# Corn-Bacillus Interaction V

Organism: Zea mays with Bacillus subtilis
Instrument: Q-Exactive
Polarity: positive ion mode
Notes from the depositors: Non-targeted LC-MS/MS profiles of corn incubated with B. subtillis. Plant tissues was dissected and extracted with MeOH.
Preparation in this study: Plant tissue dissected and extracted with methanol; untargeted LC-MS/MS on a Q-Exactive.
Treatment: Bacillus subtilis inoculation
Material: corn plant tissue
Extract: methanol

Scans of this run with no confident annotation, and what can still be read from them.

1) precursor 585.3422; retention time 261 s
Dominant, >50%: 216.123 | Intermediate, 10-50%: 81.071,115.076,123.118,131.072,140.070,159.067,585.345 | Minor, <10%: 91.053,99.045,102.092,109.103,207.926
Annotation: Small ions: 123.118 C9H15+, 115.076 C6H11O2+, 102.092 C5H12NO+, 99.045 C5H7O2+, 81.071 C6H9+. No formula scored well. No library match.

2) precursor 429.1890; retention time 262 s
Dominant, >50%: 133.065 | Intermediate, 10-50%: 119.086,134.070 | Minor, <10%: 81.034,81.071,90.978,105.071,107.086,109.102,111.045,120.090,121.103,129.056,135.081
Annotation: Ion formula probably C24H29O7+. (p = 0.88).
Fragment ions: m/z 133.065 C9H9O+ | m/z 119.086 C9H11+ | m/z 105.071 C8H9+ | m/z 81.071 C6H9+ | m/z 81.034 C5H5O+

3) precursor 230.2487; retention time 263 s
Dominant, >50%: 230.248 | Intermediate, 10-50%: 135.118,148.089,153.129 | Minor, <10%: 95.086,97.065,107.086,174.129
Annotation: Ion formula probably C14H32NO+. A better scan would help confirm this.
